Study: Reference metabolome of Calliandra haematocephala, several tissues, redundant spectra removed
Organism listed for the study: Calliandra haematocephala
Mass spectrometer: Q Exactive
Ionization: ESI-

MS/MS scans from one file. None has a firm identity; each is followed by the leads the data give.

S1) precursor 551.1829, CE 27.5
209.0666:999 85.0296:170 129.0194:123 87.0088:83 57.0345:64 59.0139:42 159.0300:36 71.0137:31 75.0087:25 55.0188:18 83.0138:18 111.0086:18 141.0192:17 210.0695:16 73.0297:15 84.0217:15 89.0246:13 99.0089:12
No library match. Tentative formulas, best first: C32H27N2O7- (score 0.24, explains 100%). By mass alone: 129.0194 C5H5O4-, 87.0088 C3H3O3-, 85.0296 C4H5O2-, 57.0345 C3H5O-.

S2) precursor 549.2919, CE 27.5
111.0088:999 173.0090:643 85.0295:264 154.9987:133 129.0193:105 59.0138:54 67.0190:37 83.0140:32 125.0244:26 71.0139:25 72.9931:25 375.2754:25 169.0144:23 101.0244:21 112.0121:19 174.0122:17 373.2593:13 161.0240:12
Ion formula probably C26H45O12-. (p = 0.87).
Peak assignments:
- m/z 173.0090 C6H5O6-
- m/z 129.0193 C5H5O4-
- m/z 111.0088 C5H3O3-
- m/z 85.0295 C4H5O2-
- m/z 59.0138 C2H3O2-

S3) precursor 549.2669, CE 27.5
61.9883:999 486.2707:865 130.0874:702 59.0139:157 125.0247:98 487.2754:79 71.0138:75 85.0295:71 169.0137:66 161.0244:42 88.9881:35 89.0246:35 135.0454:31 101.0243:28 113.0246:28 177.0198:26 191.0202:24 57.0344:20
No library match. Tentative formulas, best first: C24H41N2O12- (score 0.86, explains 92%). Under C24H41N2O12-: fragment formulas: 169.0137 C7H5O5-, 161.0244 C9H5O3-, 130.0874 C6H12NO2-, 125.0247 C6H5O3-, 85.0295 C4H5O2-, 71.0138 C3H3O2-, 59.0139 C2H3O2-.

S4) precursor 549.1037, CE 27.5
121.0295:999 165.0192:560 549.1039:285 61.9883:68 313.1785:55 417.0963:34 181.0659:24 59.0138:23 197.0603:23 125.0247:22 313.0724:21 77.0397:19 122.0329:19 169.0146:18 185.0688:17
Tentatively O=C(O)c1ccc(C(=O)OCCOC(=O)c2ccc(C(=O)OCCOC(=O)c3ccc(C(=O)O)cc3)cc2)cc1 or a related isomer (C28H22O12, [M-H]-). (p = 0.50).
Chance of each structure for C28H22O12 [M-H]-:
- O=C(O)c1ccc(C(=O)OCCOC(=O)c2ccc(C(=O)OCCOC(=O)c3ccc(C(=O)O)cc3)cc2)cc1 (0.38)
- none of these (0.62)
Peak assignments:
- m/z 549.1039 precursor
- m/z 165.0192 C8H5O4-
- m/z 121.0295 C7H5O2-

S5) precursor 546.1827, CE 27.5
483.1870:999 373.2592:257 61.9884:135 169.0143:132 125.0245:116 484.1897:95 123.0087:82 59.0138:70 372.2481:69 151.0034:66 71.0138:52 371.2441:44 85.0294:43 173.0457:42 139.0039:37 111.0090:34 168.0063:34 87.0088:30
Ion formula probably C23H32NO14-.

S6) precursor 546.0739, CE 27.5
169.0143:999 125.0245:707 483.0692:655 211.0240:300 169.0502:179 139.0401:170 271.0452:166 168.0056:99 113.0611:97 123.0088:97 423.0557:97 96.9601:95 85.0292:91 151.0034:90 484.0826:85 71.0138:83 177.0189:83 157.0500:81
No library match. No formula scored well. By mass alone: 139.0401 C7H7O3-, 125.0245 C6H5O3-, 113.0611 C6H9O2-, 85.0292 C4H5O2-, 71.0138 C3H3O2-.

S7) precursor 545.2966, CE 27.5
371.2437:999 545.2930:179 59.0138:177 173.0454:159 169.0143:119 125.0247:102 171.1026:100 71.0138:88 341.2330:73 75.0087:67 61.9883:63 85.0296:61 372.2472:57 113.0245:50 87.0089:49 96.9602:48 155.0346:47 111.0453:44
Ion formula probably C27H45O11-. (p = 0.80).
Peak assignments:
- m/z 545.2930 precursor
- m/z 371.2437 C20H35O6-
- m/z 341.2330 C19H33O5-
- m/z 173.0454 C7H9O5-
- m/z 171.1026 C9H15O3-
- m/z 169.0143 C7H5O5-
- m/z 155.0346 C7H7O4-
- m/z 125.0247 C6H5O3-
- m/z 113.0245 C5H5O3-
- m/z 111.0453 C6H7O2-
- m/z 87.0089 C3H3O3-
- m/z 85.0296 C4H5O2-
- m/z 75.0087 C2H3O3-
- m/z 71.0138 C3H3O2-
- m/z 59.0138 C2H3O2-

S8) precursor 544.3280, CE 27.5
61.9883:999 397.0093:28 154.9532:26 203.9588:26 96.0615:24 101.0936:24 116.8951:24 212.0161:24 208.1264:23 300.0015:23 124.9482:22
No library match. Tentative formulas, best first: C31H46NO7- (score 0.66, explains 45%).

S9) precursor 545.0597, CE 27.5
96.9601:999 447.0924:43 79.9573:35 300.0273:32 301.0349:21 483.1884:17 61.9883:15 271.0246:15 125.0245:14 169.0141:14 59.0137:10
Reads as inorganic or metal-containing ion. (p = 0.80)

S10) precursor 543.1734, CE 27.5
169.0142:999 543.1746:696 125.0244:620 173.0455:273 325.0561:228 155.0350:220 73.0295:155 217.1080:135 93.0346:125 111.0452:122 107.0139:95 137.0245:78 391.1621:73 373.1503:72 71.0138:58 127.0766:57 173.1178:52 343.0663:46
Ion formula probably C24H31O14-. (p = 0.62).
Peak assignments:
- m/z 543.1746 precursor
- m/z 391.1621 C17H27O10-
- m/z 373.1503 C17H25O9-
- m/z 325.0561 C14H13O9-
- m/z 217.1080 C10H17O5-
- m/z 173.1178 C9H17O3-
- m/z 173.0455 C7H9O5-
- m/z 169.0142 C7H5O5-
- m/z 155.0350 C7H7O4-
- m/z 137.0245 C7H5O3-
- m/z 127.0766 C7H11O2-
- m/z 125.0244 C6H5O3-
- m/z 111.0452 C6H7O2-
- m/z 93.0346 C6H5O-
- m/z 73.0295 C3H5O2-
- m/z 71.0138 C3H3O2-

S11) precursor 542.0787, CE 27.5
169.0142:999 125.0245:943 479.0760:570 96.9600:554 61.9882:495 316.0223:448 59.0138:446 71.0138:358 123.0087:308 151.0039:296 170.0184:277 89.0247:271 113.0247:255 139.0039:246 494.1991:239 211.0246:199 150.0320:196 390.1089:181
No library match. No formula scored well. By mass alone: 125.0245 C6H5O3-, 113.0247 C5H5O3-, 89.0247 C3H5O3-, 71.0138 C3H3O2-, 59.0138 C2H3O2-.

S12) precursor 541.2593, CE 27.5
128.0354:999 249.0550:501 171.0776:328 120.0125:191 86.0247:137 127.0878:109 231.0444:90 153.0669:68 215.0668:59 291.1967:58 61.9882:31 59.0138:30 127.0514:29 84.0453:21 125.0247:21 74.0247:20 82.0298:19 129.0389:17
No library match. Tentative formulas, best first: C26H41N2O8S- (score 0.73, explains 94%). The first would be C26H42N2O8S as [M-H]-. Under C26H41N2O8S-: main product ions: 291.1967 C18H27O3-, 249.0550 C8H13N2O5S-, 231.0444 C8H11N2O4S-, 215.0668 C8H11N2O5-, 171.0776 C7H11N2O3-, 153.0669 C7H9N2O2-, 128.0354 C5H6NO3-, 127.0878 C6H11N2O-, 120.0125 C3H6NO2S-, 86.0247 C3H4NO2-.

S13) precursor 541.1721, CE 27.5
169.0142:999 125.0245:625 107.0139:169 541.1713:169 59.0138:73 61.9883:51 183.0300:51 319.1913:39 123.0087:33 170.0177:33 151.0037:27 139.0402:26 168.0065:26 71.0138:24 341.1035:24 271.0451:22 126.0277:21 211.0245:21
Likely formula C28H30O11 ([M-H]-, ion C28H29O11-). (p = 0.78).
Peak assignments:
- m/z 541.1713 precursor
- m/z 183.0300 C8H7O5-
- m/z 169.0142 C7H5O5-
- m/z 125.0245 C6H5O3-
- m/z 59.0138 C2H3O2-

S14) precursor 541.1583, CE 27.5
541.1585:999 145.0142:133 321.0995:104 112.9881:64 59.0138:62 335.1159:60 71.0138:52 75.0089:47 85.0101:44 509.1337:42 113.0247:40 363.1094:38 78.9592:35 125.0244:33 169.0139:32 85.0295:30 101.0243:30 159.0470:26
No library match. No formula scored well. Mass differences fit CH4O to 509.1337. By mass alone: 125.0244 C6H5O3-, 113.0247 C5H5O3-, 101.0243 C4H5O3-, 85.0295 C4H5O2-, 75.0089 C2H3O3-, 71.0138 C3H3O2-, 59.0138 C2H3O2-.

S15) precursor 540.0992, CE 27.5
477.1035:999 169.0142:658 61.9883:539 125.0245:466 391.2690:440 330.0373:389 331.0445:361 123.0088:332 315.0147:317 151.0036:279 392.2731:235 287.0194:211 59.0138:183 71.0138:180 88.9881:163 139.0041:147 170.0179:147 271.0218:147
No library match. No formula scored well. By mass alone: 125.0245 C6H5O3-, 71.0138 C3H3O2-, 59.0138 C2H3O2-.

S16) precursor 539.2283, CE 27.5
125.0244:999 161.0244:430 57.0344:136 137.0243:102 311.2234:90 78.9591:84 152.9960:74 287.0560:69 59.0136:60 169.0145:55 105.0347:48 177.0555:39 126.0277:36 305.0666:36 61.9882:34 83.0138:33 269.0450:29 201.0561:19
Ion formula probably C30H35O9-. (p = 0.57).
Peak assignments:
- m/z 287.0560 C15H11O6-
- m/z 169.0145 C7H5O5-
- m/z 161.0244 C9H5O3-
- m/z 137.0243 C7H5O3-
- m/z 125.0244 C6H5O3-
- m/z 105.0347 C7H5O-
- m/z 59.0136 C2H3O2-
- m/z 57.0344 C3H5O-

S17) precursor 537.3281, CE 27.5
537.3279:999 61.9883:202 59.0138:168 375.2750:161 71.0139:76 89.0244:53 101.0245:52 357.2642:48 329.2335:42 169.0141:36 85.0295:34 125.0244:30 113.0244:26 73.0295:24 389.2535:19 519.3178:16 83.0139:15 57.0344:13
Ion formula C26H49O11-; adduct and structure open. (p = 1.00).
Peak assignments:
- m/z 537.3279 precursor
- m/z 519.3178 C26H47O10-
- m/z 375.2750 C20H39O6-
- m/z 357.2642 C20H37O5-
- m/z 329.2335 C18H33O5-
- m/z 169.0141 C7H5O5-
- m/z 125.0244 C6H5O3-
- m/z 113.0244 C5H5O3-
- m/z 101.0245 C4H5O3-
- m/z 89.0244 C3H5O3-
- m/z 85.0295 C4H5O2-
- m/z 83.0139 C4H3O2-
- m/z 73.0295 C3H5O2-
- m/z 71.0139 C3H3O2-
- m/z 59.0138 C2H3O2-
- m/z 57.0344 C3H5O-

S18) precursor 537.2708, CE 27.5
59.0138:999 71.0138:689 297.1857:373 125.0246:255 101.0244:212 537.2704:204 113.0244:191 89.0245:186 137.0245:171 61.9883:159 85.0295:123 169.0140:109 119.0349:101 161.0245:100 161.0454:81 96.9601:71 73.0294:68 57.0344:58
Ion formula probably C28H41O10-. (p = 0.55).
Peak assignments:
- m/z 537.2704 precursor
- m/z 297.1857 C20H25O2-
- m/z 169.0140 C7H5O5-
- m/z 161.0454 C6H9O5-
- m/z 161.0245 C9H5O3-
- m/z 137.0245 C7H5O3-
- m/z 125.0246 C6H5O3-
- m/z 119.0349 C4H7O4-
- m/z 113.0244 C5H5O3-
- m/z 101.0244 C4H5O3-
- m/z 89.0245 C3H5O3-
- m/z 85.0295 C4H5O2-
- m/z 73.0294 C3H5O2-
- m/z 71.0138 C3H3O2-
- m/z 59.0138 C2H3O2-
- m/z 57.0344 C3H5O-

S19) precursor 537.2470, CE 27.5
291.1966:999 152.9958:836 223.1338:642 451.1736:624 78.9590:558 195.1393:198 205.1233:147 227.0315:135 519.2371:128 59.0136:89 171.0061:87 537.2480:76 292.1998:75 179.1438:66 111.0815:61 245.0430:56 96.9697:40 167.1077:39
Ion formula probably C24H42O11P-. (p = 0.58).
Peak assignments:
- m/z 537.2480 precursor
- m/z 519.2371 C24H40O10P-
- m/z 451.1736 C19H32O10P-
- m/z 291.1966 C18H27O3-
- m/z 245.0430 C6H14O8P-
- m/z 223.1338 C13H19O3-
- m/z 205.1233 C13H17O2-
- m/z 195.1393 C12H19O2-
- m/z 179.1438 C12H19O-
- m/z 171.0061 C3H8O6P-
- m/z 152.9958 C3H6O5P-
- m/z 111.0815 C7H11O-
- m/z 96.9697 H2O4P-
- m/z 78.9590 O3P-
- m/z 59.0136 C2H3O2-

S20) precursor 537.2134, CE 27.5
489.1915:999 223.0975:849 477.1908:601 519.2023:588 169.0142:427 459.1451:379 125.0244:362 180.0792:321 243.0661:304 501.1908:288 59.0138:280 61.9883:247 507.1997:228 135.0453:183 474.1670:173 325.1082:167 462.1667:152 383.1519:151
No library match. No formula scored well. Mass differences fit H2O to 519.2023. By mass alone: 125.0244 C6H5O3-, 59.0138 C2H3O2-.

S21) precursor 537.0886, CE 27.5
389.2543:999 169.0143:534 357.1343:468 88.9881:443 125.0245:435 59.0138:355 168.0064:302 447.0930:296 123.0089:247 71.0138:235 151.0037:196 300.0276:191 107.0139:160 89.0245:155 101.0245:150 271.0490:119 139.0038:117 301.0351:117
Ion formula probably C23H21O15-. (p = 0.83).
Peak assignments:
- m/z 447.0930 C21H19O11-
- m/z 301.0351 C15H9O7-
- m/z 300.0276 C15H8O7-•
- m/z 169.0143 C7H5O5-
- m/z 168.0064 C7H4O5-•
- m/z 125.0245 C6H5O3-
- m/z 101.0245 C4H5O3-
- m/z 89.0245 C3H5O3-
- m/z 88.9881 C2HO4-
- m/z 71.0138 C3H3O2-
- m/z 59.0138 C2H3O2-

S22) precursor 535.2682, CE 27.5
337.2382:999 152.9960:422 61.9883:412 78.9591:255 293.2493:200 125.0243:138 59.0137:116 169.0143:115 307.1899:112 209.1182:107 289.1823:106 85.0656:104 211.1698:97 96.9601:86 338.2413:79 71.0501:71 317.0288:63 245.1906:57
Ion formula probably C26H44ClO9-. (p = 0.59).
Peak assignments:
- m/z 337.2382 C20H33O4-
- m/z 293.2493 C19H33O2-
- m/z 289.1823 C18H25O3-
- m/z 245.1906 C17H25O-
- m/z 211.1698 C13H23O2-
- m/z 209.1182 C12H17O3-
- m/z 169.0143 C7H5O5-
- m/z 152.9960 C4H6ClO4-
- m/z 125.0243 C6H5O3-
- m/z 85.0656 C5H9O-
- m/z 78.9591 CClO2-
- m/z 71.0501 C4H7O-
- m/z 59.0137 C2H3O2-

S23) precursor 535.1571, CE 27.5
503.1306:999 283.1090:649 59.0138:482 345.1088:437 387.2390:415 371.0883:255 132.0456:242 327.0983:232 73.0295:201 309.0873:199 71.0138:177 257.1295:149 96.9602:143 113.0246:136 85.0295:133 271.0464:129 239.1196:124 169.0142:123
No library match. Tentative formulas, best first: C24H27N2O12- (score 0.42, explains 85%). Mass differences fit CH4O to 503.1306. By mass alone: 113.0246 C5H5O3-, 85.0295 C4H5O2-, 73.0295 C3H5O2-, 71.0138 C3H3O2-, 59.0138 C2H3O2-.

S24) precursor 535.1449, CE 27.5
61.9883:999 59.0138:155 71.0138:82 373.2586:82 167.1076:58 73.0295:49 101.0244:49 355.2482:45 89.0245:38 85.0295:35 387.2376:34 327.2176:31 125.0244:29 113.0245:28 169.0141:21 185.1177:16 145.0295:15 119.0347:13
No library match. No formula scored well. By mass alone: 71.0138 C3H3O2-, 59.0138 C2H3O2-.

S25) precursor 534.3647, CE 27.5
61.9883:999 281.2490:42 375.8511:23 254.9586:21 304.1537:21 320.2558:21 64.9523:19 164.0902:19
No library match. Tentative formulas, best first: C27H52NO9- (score 0.72, explains 65%).
